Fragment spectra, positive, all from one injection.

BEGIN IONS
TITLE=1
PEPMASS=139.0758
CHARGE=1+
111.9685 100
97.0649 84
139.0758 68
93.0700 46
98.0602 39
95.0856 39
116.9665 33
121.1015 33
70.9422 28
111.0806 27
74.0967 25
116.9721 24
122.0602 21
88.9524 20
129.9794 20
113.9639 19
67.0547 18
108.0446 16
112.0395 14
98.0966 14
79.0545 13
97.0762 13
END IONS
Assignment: Composition C8H11O2+; not identified further. tR 123 s.

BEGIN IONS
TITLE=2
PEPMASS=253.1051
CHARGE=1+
137.0601 100 C8H9O2+ (C3H9NaO3 lost)
253.1052 93 precursor
179.0686 58 C8H12NaO3+ (C3H6O2 lost)
87.0442 51 C4H7O2+ (C7H11NaO3 lost)
123.0809 28
131.0709 26 C6H11O3+ (C5H7NaO2 lost)
125.0212 21 C4H6NaO3+ (C7H12O2 lost)
76.0397 20
97.0651 19 C6H9O+ (C5H9NaO4 lost)
101.0601 19 C5H9O2+ (C6H9NaO3 lost)
175.1126 17
177.0913 15 C11H13O2+ (H5NaO3 lost)
81.0701 14 C6H9+ (C5H9NaO5 lost)
115.0756 13 C6H11O2+ (C5H7NaO3 lost)
123.0421 13 C5H8NaO2+ (C6H10O3 lost)
153.0917 13 C9H13O2+ (C2H5NaO3 lost)
151.0758 13 C9H11O2+ (C2H7NaO3 lost)
111.0446 13 C6H7O2+ (C5H11NaO3 lost)
235.1335 11
113.0599 11 C6H9O2+ (C5H9NaO3 lost)
195.1018 10 C11H15O3+ (H3NaO2 lost)
125.0602 10 C7H9O2+ (C4H9NaO3 lost)
END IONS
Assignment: Ion formula probably C11H18NaO5+. This scan alone may not settle the call. Confidence 0.78. tR 123 s.

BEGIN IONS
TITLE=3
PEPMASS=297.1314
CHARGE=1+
297.1308 100 precursor
223.0941 77 C10H16NaO4+ (C3H6O2 lost)
125.0213 29 C4H6NaO3+ (C9H16O3 lost)
87.0442 14 C4H7O2+
123.0806 12
155.0680 11 C6H12NaO3+ (C7H10O3 lost)
84.0810 7
209.1157 7 C10H18NaO3+ (C3H4O3 lost)
97.0652 6 C6H9O+
224.0982 6
211.1313 6 C10H20NaO3+ (C3H2O3 lost)
279.1214 6 C13H20NaO5+ (H2O lost)
179.1068 5 C11H15O2+ (C2H7NaO4 lost)
225.0727 5
91.8896 5
191.1052 5 C10H16NaO2+ (C3H6O4 lost)
175.0971 5 C8H15O4+ (C5H7NaO2 lost)
234.2288 5
50.9136 4
81.0702 4 C6H9+
147.0441 4 C9H7O2+ (C4H15NaO4 lost)
52.9985 4
END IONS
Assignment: C13H22NaO6+; most likely C13H22O6 as [M+Na]+. No structure assigned. Confidence 0.83. tR 124 s.

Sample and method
Species: Mus musculus
MS platform: Q Exactive
Material: feces
Title: Mono-Colonized GF Reporter Mice
Repository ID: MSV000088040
